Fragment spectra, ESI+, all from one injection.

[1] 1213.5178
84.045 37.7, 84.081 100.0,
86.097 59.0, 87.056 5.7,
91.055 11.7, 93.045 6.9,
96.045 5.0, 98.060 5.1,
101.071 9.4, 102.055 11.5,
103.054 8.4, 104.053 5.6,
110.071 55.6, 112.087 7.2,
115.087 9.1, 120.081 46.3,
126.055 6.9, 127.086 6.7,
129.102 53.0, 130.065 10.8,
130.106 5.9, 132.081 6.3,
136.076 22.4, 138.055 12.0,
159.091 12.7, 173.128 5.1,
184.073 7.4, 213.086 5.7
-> Low-mass fragments fit 138.055 C7H8NO2+, 136.076 C8H10NO+, 132.081 C9H10N+, 129.102 C6H13N2O+, 127.086 C6H11N2O+, 126.055 C6H8NO2+, 120.081 C8H10N+, 115.087 C5H11N2O+, 112.087 C5H10N3+, 110.071 C5H8N3+, 103.054 C8H7+, 102.055 C4H8NO2+, 101.071 C4H9N2O+, 98.060 C5H8NO+, 96.045 C5H6NO+, 93.045 C5H5N2+, 91.055 C7H7+, 87.056 C3H7N2O+, 86.097 C5H12N+, 84.081 C5H10N+, 84.045 C4H6NO+. Possible markers: 136.076 (tyrosine immonium), 120.081 (phenylalanine immonium), 110.071 (histidine immonium). Elutes at 5.8 min.

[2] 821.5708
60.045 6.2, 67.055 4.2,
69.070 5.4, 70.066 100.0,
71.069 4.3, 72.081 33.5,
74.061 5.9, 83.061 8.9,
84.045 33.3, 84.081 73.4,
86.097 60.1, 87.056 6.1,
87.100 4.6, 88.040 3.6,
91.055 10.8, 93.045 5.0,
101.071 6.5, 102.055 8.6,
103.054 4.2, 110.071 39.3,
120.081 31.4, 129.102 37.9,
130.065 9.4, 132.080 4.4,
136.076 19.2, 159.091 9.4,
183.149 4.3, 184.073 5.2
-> Low-mass fragments fit 136.076 C8H10NO+, 130.065 C9H8N+, 129.102 C6H13N2O+, 120.081 C8H10N+, 110.071 C5H8N3+, 102.055 C4H8NO2+, 101.071 C4H9N2O+, 93.045 C5H5N2+, 91.055 C7H7+, 87.056 C3H7N2O+, 86.097 C5H12N+, 84.081 C5H10N+, 84.045 C4H6NO+, 83.061 C4H7N2+, 74.061 C3H8NO+, 72.081 C4H10N+, 70.066 C4H8N+, 69.070 C5H9+, 60.045 C2H6NO+. Possible markers: 136.076 (tyrosine immonium), 120.081 (phenylalanine immonium), 110.071 (histidine immonium). Elutes at 5.9 min.

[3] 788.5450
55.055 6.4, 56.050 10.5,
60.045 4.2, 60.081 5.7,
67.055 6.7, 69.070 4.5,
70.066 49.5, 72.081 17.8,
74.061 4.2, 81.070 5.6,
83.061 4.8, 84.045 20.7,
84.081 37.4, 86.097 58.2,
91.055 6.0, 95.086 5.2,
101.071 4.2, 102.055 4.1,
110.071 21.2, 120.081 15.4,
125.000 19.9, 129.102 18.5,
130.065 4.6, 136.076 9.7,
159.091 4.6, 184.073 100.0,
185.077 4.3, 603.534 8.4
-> Probably PS 36:2, C42H78NO10P, as [M+H]+. Elutes at 5.9 min.
Fragment ions: 55.055: C4H7+; 56.050: C3H6N+; 60.045: C2H6NO+; 60.081: C3H10N+; 67.055: C5H7+; 69.070: C5H9+; 70.066: C4H8N+; 72.081: C4H10N+; 74.061: C3H8NO+; 81.070: C6H9+; 84.045: C4H6NO+; 84.081: C5H10N+; 86.097: C5H12N+; 91.055: C7H7+; 95.086: C7H11+; 102.055: C4H8NO2+; 120.081: C8H10N+; 125.000: C2H6O4P+; 130.065: C9H8N+; 136.076: C8H10NO+; 184.073: C5H15NO4P+; 603.534: C39H71O4+

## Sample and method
Acquired on: Q Exactive Plus
Run type: blank
Method: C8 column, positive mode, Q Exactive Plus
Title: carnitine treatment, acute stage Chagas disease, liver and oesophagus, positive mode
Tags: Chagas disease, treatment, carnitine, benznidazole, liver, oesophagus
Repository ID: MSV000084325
